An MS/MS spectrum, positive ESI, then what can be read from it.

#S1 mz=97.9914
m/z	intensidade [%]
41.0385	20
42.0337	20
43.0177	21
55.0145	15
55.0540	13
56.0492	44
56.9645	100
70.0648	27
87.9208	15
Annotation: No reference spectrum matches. No confident formula. Retention 678 s. Energy setting: 35.

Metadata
Sample origin: Homo sapiens
Acquired on: Thermo Orbitrap Fusion Lumos Tribrid
Method: HILIC positive
Material: bone marrow serum
Time: day 28 after CAR T infusion
Clinical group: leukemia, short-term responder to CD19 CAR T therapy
Treatment: CD19 CAR T cell therapy
Sample: outcome: Short term responders
Title: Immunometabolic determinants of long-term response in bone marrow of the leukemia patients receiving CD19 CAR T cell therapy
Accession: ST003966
